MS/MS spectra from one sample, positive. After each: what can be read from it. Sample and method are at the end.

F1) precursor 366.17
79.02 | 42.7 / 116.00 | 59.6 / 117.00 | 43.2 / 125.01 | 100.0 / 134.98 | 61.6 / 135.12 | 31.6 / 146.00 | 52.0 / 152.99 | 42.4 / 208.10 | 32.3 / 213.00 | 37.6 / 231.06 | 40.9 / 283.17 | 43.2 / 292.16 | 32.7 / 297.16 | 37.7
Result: Best ion formula, uncertain: C20H25NNaO4+. This ion alone may not settle the call. It comes off at 231 s.

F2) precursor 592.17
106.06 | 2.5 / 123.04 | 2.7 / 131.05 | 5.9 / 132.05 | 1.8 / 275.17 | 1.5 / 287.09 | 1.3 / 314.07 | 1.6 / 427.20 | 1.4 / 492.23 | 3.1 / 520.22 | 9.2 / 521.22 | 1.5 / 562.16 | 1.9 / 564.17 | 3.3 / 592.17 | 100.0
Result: Best ion formula, uncertain: C27H30NO14+. A better scan would help confirm this. Confidence 0.85. It comes off at 163 s.

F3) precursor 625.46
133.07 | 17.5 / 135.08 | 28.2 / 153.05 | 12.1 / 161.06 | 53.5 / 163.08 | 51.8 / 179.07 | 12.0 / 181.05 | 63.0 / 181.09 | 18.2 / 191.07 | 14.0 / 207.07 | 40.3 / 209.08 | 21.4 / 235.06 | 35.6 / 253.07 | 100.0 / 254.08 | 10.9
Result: Best ion formula, uncertain: C36H65O8+. Confidence 0.59. It comes off at 335 s.

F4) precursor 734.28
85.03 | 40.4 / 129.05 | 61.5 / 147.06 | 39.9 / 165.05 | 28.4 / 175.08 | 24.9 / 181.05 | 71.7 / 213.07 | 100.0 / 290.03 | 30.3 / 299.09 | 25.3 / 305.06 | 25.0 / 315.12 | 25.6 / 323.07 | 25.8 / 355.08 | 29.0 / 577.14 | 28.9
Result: Tentatively COC(=O)c1cc(OC)c(OC2OC(C)C(O)C(O)C2O)c(OC)c1 or a related isomer (C16H22O9, [2M+NH4]+). This ion alone may not settle the call. Confidence 0.63. It comes off at 148 s.

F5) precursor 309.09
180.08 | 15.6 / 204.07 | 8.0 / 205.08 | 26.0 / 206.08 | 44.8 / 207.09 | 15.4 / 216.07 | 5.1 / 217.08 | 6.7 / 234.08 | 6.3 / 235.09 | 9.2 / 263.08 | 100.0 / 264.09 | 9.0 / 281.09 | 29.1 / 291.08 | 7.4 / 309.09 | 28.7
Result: Tentatively Flazin, O=C(O)c1cc2c([nH]c3ccccc32)c(-c2ccc(CO)o2)n1 (C17H12N2O4, [M+H]+). Confidence 0.52. It comes off at 162 s.
Chance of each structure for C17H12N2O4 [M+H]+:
- Flazin, O=C(O)c1cc2c([nH]c3ccccc32)c(-c2ccc(CO)o2)n1: 0.52
- O=C1c2ncccc2-c2[nH]c(=O)c3cc(CO)c(CO)cc3c21: 0.03
- not listed: 0.45

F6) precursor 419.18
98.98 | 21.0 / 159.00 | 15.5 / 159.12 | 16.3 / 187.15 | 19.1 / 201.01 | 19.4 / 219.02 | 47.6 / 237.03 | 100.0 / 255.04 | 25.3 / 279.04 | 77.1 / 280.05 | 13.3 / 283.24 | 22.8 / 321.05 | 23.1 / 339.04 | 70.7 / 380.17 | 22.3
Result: Best ion formula, uncertain: C22H27O8+. A better scan would help confirm this. It comes off at 175 s.

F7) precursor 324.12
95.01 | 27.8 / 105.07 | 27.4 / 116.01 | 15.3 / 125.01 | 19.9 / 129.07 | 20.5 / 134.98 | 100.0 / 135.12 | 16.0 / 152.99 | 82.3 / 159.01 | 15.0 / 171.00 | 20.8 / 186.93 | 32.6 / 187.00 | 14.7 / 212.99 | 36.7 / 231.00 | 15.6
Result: Best ion formula, uncertain: C17H19NNaO4+. This ion alone may not settle the call. It comes off at 188 s.

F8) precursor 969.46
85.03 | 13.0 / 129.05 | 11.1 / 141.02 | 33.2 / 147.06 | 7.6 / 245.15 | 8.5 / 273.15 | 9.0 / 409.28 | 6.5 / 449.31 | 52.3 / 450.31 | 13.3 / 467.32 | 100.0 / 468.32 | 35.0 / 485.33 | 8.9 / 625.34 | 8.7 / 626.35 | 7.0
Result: Ion C48H73O20+, likely [M+H]+ of C48H72O20; structure open. Confidence 0.72. It comes off at 173 s.

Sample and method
MS platform: Maxis II HD Bruker q-TOF
Run type: standard
Dataset: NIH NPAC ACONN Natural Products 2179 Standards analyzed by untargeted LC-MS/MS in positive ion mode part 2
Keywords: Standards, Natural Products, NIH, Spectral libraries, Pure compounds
